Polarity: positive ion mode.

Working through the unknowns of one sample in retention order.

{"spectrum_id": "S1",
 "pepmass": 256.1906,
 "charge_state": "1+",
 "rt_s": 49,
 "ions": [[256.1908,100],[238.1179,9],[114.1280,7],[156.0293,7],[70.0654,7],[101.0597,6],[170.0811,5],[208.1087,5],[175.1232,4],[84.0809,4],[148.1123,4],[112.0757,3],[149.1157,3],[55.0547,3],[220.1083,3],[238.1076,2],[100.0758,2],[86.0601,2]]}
Low-mass fragments fit 170.0811 C8H12NO3+, 114.1280 C7H16N+, 112.0757 C6H10NO+, 101.0597 C5H9O2+, 100.0758 C5H10NO+, 86.0601 C4H8NO+, 84.0809 C5H10N+, 70.0654 C4H8N+, 55.0547 C4H7+.

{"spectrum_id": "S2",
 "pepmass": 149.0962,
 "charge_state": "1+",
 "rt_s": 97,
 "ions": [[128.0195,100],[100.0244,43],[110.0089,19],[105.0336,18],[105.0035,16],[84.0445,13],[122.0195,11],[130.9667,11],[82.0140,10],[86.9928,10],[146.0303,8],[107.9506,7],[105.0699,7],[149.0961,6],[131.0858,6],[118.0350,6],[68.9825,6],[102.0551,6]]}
Tentative composition C10H13O+. Much of the strong signal is not assigned to this ion.

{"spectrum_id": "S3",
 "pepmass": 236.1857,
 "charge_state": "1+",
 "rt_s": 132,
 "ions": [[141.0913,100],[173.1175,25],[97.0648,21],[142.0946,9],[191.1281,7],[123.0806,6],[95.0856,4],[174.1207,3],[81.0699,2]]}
C11H26NO4+; most likely C11H22O4 as [M+NH4]+. No structure assigned. Confidence 0.86.
Annotated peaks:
95.0856: C7H11+
97.0648: C6H9O+
123.0806: C8H11O+
141.0913: C8H13O2+ (loss of C3H13NO2)
173.1175: C9H17O3+ (loss of C2H9NO)
191.1281: C9H19O4+ (loss of C2H7N)

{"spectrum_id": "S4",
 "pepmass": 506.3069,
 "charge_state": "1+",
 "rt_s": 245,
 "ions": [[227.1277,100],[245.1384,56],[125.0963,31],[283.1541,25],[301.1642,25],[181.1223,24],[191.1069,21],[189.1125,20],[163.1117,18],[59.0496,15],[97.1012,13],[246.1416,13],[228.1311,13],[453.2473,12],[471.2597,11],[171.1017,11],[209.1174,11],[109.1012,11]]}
Low-mass fragments fit 171.1017 C9H15O3+, 163.1117 C11H15O+, 125.0963 C8H13O+, 109.1012 C8H13+, 97.1012 C7H13+, 59.0496 C3H7O+.

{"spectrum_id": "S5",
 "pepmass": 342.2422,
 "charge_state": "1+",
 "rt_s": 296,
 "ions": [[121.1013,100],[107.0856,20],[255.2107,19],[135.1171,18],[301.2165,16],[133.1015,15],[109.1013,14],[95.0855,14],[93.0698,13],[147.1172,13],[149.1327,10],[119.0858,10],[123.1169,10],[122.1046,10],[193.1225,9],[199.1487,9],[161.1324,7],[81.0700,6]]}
Ranked ion formulas (unconfirmed): C22H32NO2+, score 0.68. Under C22H32NO2+: main product ions: 301.2165 C20H29O2+, 255.2107 C19H27+, 199.1487 C15H19+, 193.1225 C12H17O2+, 161.1324 C12H17+, 149.1327 C11H17+, 147.1172 C11H15+, 135.1171 C10H15+, 133.1015 C10H13+, 123.1169 C9H15+, 121.1013 C9H13+, 119.0858 C9H11+, 109.1013 C8H13+, 107.0856 C8H11+, 95.0855 C7H11+, 93.0698 C7H9+, 81.0700 C6H9+.
